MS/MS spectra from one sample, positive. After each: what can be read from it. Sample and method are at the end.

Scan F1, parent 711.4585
367.2230/999 (C22H32NaO3+); 385.2348/623; 709.4313/430; 368.2295/293 (C22H33NaO3+•); 386.2434/196; 711.4577/132 (precursor); 708.4464/111; 339.2650/83 (C22H36NaO+); 709.3053/79; 370.7984/77; 709.3549/77; 387.2583/74; 102.0694/70; 357.1430/68 (C22H22NaO3+)
Interpretation: [2M+Na]+ of C22H32O3; best candidate, uncertain: 3-oxo-23,24-bisnor-4-cholenoate, CC(C(=O)O)C1CCC2C3CCC4=CC(=O)CCC4(C)C3CCC12C. Class: Steroids and steroid derivatives. Another ion of the same compound would help confirm this. Confidence 0.52. Observed at 323 s.

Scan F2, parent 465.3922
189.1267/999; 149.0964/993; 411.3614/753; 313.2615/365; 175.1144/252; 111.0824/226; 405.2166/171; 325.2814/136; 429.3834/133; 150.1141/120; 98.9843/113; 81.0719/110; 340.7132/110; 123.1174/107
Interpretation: Losses from the precursor: 3 H2O to 411.3614. Low-mass fragments fit 149.0964 C10H13O+, 123.1174 C9H15+. Ranked ion formulas (unconfirmed): C29H53O4+ (35% of fragment height). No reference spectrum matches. Observed at 351 s.

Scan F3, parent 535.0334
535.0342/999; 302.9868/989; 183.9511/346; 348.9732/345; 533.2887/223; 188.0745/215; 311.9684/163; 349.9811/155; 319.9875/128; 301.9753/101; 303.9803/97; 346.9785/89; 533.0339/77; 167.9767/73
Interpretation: Formula: undetermined. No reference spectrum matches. Observed at 232 s.

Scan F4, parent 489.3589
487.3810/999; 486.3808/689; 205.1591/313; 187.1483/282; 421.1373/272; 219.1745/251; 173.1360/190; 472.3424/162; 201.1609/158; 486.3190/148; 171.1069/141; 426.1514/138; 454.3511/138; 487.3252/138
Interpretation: C30H49O5+; most likely C30H48O5 as [M+H]+. No structure assigned. Some main peaks are unassigned, so the spectrum may be mixed. Observed at 318 s.

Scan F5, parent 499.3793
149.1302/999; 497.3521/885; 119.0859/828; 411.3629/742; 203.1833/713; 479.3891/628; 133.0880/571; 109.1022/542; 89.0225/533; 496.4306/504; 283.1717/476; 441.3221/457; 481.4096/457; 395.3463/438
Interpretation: Tentative composition C32H51O4+. Some main peaks are unassigned, so the spectrum may be mixed. Observed at 439 s.

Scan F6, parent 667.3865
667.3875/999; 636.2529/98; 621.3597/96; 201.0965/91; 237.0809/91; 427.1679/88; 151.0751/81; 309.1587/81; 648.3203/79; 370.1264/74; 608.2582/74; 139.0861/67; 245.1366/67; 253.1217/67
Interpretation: Tentative composition C30H60NaO14+. Another ion of the same compound would help confirm this. Observed at 270 s.

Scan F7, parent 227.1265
191.1068/999 (C12H15O2+ loss of 2 H2O); 227.1271/884 (precursor); 163.1096/819; 121.1005/734 (C9H13+ loss of C3H6O4); 181.1223/491 (C11H17O2+ loss of CH2O2); 164.1182/321 (C11H16O+•); 209.1203/301; 122.1057/236; 171.1263/151; 119.0842/144; 211.1373/138; 135.1161/128 (C10H15+ loss of C2H4O4); 204.9648/111; 94.0709/108
Interpretation: Tentative composition C12H19O4+. Confidence 0.83. Observed at 173 s.

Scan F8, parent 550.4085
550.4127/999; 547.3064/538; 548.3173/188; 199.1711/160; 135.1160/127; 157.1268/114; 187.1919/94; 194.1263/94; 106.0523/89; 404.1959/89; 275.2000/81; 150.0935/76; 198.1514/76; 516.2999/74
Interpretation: Low-mass fragments fit 135.1160 C10H15+. Formula: undetermined. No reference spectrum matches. Observed at 329 s.

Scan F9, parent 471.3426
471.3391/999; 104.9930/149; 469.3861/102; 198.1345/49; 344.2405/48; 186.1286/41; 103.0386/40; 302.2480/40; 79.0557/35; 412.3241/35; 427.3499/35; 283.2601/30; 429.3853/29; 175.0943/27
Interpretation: Low-mass fragments fit 103.0386 C4H7O3+. Formula: undetermined. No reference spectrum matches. Observed at 568 s.

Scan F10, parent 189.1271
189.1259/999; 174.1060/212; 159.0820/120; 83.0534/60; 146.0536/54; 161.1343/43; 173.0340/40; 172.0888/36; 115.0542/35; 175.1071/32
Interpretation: Tentative composition C13H17O+. Observed at 434 s.

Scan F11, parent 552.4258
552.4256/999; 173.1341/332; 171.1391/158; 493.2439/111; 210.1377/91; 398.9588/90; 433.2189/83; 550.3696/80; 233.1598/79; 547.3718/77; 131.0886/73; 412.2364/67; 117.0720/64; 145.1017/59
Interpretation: Tentative composition C32H58NO6+. Observed at 311 s.

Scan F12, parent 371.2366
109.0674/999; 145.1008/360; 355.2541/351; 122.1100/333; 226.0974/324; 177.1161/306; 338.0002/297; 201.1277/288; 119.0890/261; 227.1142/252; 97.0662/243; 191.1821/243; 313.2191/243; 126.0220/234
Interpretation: Low-mass fragments fit 145.1008 C11H13+. Formula: undetermined. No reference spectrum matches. Observed at 360 s.

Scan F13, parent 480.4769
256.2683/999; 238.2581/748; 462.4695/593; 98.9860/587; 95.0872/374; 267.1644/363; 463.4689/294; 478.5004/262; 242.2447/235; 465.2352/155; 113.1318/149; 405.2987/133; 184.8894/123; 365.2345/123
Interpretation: Tentative composition C31H62NO2+. Observed at 570 s.

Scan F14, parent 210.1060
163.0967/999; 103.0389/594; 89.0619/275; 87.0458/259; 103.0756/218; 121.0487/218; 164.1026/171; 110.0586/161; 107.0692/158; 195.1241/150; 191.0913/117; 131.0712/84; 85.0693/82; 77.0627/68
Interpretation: Low-mass fragments fit 107.0692 C4H11O3+. Formula: undetermined. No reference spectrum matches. Observed at 92 s.

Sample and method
Species: Homo sapiens
Mass spectrometer: maXis
Study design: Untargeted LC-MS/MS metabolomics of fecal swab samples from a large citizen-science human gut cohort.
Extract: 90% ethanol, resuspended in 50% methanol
Clinical group: unhealthy (not otherwise specified)
Material: feces
Title: AmericanGut3K dataset
Tags: Fecal
